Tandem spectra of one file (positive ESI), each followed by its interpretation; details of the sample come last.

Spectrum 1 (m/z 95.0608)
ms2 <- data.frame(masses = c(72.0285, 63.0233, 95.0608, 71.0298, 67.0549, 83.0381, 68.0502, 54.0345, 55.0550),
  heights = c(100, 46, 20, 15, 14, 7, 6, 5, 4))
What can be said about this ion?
Ion formula C5H7N2+; adduct and structure open. A better scan would help confirm this. Much of the strong signal is not assigned to this ion. Retention time: 917 s.

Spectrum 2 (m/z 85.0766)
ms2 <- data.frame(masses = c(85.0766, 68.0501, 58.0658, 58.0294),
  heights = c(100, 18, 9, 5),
  assignment = c("C4H9N2+ (precursor)", "C4H6N+", "C3H8N+", NA))
What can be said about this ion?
Likely formula C4H8N2 ([M+H]+, ion C4H9N2+). Retention time: 918 s.

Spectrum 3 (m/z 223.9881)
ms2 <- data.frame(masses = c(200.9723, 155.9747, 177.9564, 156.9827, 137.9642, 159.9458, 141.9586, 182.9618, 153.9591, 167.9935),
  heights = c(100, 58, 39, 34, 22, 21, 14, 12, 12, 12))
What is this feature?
Reads as inorganic or metal-containing ion. Retention time: 921 s.

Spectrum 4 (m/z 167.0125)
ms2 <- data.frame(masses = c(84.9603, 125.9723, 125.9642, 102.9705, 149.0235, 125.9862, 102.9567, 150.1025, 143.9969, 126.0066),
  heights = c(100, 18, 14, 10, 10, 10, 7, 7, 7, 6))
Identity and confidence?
Reads as inorganic or metal-containing ion. A better scan would help confirm this. Retention time: 921 s.

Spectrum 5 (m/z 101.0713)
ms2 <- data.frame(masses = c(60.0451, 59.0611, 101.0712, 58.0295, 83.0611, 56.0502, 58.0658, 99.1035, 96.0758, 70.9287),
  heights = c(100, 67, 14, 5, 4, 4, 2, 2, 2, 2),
  assignment = c("C2H6NO+", "C2H7N2+", "C4H9N2O+ (precursor)", "C2H4NO+", NA, NA, NA, NA, NA, NA))
Best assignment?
Tentative composition C4H9N2O+. Retention time: 922 s.

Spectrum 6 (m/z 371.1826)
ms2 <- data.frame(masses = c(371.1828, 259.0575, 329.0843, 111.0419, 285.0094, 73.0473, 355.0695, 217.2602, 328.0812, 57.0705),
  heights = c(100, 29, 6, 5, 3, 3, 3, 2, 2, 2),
  assignment = c("C20H28NaO5+ (precursor)", "C12H12NaO5+", NA, "C4H8NaO2+", NA, NA, NA, NA, NA, "C4H9+"))
Annotation?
Tentative composition C20H28NaO5+. Retention time: 922 s.

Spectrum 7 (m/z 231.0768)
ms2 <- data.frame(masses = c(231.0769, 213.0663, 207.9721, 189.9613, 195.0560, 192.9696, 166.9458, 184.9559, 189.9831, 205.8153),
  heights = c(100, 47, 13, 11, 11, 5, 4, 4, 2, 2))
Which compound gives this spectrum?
Mass differences fit H2O to 213.0663, 2 H2O to 195.0560. Candidate ion formulas, none certain: C12H11N2O3+ (35% of fragment height). If right, neutral C12H10N2O3, [M+H]+. Under C12H11N2O3+: fragments: 213.0663 C12H9N2O2+, 195.0560 C12H7N2O+. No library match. Retention time: 923 s.

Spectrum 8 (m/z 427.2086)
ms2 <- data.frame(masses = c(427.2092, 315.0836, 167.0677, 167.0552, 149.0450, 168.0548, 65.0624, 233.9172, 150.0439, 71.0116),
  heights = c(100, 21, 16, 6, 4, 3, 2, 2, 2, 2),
  assignment = c("C23H32NaO6+ (precursor)", "C15H16NaO6+", "C7H12NaO3+", "C5H11O6+", "C5H9O5+", "C10H9NaO+•", NA, NA, NA, NA))
Annotation?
Likely formula C23H32O6 ([M+Na]+, ion C23H32NaO6+). Class: Benzene and substituted derivatives. Retention time: 923 s.

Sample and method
Mass spectrometer: Q Exactive
Sample: run type: blank; method: C18 reversed phase UPLC, positive mode, Q Exactive
Project: Massive Cotton pos gutcontent faeces
